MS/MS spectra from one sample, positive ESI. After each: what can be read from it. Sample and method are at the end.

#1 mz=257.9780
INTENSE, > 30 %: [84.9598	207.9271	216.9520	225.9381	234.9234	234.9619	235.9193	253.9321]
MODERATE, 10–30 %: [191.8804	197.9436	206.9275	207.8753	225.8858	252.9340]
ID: Reads as inorganic or metal-containing ion. Estimated probability 0.80. Retention time: 40 s. Collision energy 30.

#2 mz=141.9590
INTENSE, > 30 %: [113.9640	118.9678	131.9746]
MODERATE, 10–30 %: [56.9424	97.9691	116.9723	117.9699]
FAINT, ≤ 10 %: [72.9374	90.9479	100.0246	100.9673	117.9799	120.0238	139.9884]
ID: Reads as inorganic or metal-containing ion. Estimated probability 0.80. Retention time: 39 s. Collision energy 30.

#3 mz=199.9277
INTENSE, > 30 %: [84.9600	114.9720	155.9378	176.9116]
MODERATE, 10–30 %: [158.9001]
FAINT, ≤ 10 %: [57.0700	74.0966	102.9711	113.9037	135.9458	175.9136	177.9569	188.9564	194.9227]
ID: Reads as inorganic or metal-containing ion. Estimated probability 0.80. Retention time: 41 s. Collision energy 30.

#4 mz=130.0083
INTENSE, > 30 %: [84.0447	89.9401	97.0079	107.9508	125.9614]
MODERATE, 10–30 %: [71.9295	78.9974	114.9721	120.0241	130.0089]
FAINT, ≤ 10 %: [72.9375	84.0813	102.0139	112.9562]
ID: No formula scored well. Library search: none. The spectrum may be mixed. Retention time: 35 s. Collision energy 30.

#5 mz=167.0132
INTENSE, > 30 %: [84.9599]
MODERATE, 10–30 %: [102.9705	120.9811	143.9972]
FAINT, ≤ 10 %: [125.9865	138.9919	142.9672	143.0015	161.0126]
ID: Reads as inorganic or metal-containing ion. Estimated probability 0.80. Retention time: 39 s. Collision energy 30.

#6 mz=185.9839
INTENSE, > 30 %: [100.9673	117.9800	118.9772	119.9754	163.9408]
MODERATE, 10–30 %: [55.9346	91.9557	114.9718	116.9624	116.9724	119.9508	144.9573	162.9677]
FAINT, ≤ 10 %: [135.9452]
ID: Reads as inorganic or metal-containing ion. Estimated probability 0.80. Retention time: 39 s. Collision energy 30.

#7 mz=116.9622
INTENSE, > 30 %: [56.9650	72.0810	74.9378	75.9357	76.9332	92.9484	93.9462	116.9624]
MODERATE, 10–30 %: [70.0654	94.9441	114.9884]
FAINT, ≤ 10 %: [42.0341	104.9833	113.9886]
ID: Reads as inorganic or metal-containing ion. Estimated probability 0.80. Retention time: 39 s. Collision energy 30.

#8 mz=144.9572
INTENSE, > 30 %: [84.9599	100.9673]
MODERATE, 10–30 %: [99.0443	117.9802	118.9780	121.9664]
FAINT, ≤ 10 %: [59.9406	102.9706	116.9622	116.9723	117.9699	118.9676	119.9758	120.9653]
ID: Reads as inorganic or metal-containing ion. Estimated probability 0.80. Retention time: 39 s. Collision energy 30.

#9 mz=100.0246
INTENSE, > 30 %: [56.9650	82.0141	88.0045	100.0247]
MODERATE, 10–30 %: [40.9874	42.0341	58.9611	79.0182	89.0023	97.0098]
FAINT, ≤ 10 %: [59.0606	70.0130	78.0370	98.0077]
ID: Losses from the precursor: H2O to 82.0141. No formula scored well. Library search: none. The spectrum may be mixed. Retention time: 39 s. Collision energy 30.

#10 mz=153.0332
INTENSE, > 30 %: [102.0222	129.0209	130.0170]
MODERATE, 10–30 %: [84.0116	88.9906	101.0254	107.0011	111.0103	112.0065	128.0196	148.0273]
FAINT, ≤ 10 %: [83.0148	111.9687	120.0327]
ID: Reads as magnesium adduct ion (MgC5H9N2S+). Estimated probability 0.62. Retention time: 39 s. Collision energy 30.

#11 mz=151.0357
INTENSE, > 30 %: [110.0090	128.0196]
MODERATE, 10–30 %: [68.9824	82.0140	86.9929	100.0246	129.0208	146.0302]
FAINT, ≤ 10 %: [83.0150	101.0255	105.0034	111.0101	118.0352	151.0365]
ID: Reads as magnesium adduct ion (MgC5H7N2O2+). Estimated probability 0.79. Retention time: 38 s. Collision energy 30.

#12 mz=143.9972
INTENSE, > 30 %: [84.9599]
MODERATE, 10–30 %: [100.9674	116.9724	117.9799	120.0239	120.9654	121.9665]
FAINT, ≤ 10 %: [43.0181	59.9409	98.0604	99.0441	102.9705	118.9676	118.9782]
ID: Reads as inorganic or metal-containing ion. Estimated probability 0.65. Retention time: 39 s. Collision energy 30.

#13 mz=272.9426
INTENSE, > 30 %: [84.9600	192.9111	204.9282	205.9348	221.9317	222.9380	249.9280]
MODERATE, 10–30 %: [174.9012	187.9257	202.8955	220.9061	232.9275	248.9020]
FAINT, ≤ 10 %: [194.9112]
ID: Reads as inorganic or metal-containing ion. Estimated probability 0.80. Retention time: 41 s. Collision energy 30.

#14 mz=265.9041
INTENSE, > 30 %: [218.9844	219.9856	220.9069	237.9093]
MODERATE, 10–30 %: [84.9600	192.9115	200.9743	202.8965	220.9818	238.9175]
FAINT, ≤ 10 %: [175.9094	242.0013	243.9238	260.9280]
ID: Reads as inorganic or metal-containing ion. Estimated probability 0.80. Retention time: 41 s. Collision energy 30.

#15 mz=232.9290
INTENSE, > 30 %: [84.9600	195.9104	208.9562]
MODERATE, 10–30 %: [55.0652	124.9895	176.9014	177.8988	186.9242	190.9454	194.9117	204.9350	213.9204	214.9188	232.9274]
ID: Reads as inorganic or metal-containing ion. Estimated probability 0.80. Retention time: 40 s. Collision energy 30.

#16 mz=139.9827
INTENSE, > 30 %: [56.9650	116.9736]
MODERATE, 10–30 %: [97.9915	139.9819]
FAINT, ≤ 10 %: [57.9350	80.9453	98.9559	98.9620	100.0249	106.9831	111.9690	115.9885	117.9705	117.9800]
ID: Reads as inorganic or metal-containing ion. Estimated probability 0.80. The spectrum may be mixed. Retention time: 42 s. Collision energy 30.

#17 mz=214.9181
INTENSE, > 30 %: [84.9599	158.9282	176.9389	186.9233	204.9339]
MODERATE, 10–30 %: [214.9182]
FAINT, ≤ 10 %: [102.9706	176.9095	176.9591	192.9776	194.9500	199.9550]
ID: Reads as inorganic or metal-containing ion. Estimated probability 0.80. Retention time: 40 s. Collision energy 30.

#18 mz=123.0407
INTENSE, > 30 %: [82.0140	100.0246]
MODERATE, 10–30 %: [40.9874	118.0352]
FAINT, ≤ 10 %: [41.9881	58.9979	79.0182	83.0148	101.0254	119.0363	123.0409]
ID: Reads as magnesium adduct ion (MgC4H7N2O+). Estimated probability 0.89. Retention time: 38 s. Collision energy 30.

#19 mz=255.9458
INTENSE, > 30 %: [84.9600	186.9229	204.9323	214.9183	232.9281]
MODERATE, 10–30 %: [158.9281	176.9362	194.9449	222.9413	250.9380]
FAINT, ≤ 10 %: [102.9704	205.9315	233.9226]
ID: Reads as inorganic or metal-containing ion. Estimated probability 0.80. Retention time: 40 s. Collision energy 30.

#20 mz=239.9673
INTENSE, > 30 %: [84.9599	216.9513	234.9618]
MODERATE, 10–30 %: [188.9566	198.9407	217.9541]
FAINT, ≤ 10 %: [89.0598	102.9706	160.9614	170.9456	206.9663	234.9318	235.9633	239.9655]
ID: Reads as inorganic or metal-containing ion. Estimated probability 0.80. Retention time: 39 s. Collision energy 30.

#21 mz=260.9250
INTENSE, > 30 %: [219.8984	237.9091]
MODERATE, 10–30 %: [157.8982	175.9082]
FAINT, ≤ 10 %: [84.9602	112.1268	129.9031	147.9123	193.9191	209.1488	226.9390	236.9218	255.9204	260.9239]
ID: Reads as inorganic or metal-containing ion. Estimated probability 0.80. Retention time: 40 s. Collision energy 30.

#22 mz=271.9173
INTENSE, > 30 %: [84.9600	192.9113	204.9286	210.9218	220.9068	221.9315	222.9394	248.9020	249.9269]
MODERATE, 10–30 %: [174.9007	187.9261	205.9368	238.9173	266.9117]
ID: Reads as inorganic or metal-containing ion. Estimated probability 0.80. Retention time: 40 s. Collision energy 30.

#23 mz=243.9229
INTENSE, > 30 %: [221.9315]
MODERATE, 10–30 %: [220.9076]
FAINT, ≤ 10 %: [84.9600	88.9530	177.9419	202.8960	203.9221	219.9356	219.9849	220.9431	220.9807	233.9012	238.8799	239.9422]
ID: Reads as inorganic or metal-containing ion. Estimated probability 0.80. Retention time: 41 s. Collision energy 30.

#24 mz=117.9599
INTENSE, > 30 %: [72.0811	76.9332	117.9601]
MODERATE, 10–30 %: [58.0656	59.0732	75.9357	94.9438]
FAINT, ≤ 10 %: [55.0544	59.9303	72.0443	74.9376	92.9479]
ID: Reads as inorganic or metal-containing ion. Estimated probability 0.80. The spectrum may be mixed. Retention time: 38 s. Collision energy 30.

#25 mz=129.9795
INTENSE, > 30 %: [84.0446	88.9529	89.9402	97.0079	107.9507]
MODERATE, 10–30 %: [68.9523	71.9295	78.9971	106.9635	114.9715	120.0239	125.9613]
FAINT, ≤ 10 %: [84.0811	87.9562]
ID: Reads as nickel adduct ion (NiC3H6NO+). Estimated probability 0.91. The spectrum may be mixed. Retention time: 41 s. Collision energy 30.

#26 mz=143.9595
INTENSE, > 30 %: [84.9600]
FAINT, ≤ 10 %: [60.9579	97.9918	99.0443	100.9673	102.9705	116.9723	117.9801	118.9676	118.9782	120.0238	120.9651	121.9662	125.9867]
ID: Reads as inorganic or metal-containing ion. Estimated probability 0.80. The spectrum may be mixed. Retention time: 41 s. Collision energy 30.

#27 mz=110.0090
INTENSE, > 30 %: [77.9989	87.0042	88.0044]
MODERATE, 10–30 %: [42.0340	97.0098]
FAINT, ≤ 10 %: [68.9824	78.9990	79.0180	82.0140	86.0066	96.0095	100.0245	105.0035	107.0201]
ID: Reads as magnesium adduct ion (MgC3H4NO2+). Estimated probability 0.94. Retention time: 39 s. Collision energy 30.

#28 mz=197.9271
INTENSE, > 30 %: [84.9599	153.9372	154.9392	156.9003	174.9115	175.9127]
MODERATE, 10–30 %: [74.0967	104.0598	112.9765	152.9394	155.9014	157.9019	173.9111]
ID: Reads as inorganic or metal-containing ion. Estimated probability 0.80. Retention time: 42 s. Collision energy 30.

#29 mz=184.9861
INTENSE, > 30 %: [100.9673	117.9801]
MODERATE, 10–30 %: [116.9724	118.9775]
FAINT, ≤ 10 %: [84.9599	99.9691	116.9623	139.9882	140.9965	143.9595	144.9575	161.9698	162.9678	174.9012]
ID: Reads as inorganic or metal-containing ion. Estimated probability 0.80. Retention time: 40 s. Collision energy 30.

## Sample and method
Species: Acinetobacter johnsonii
Instrument: Thermo Orbitrap Exploris 120
Group: psychrophile
Strain: isolate F22
Method: positive ion mode
Treatment: psychrophilic isolate inoculated, 6.5 C for 10 days
Material: sterilized milk culture
Sample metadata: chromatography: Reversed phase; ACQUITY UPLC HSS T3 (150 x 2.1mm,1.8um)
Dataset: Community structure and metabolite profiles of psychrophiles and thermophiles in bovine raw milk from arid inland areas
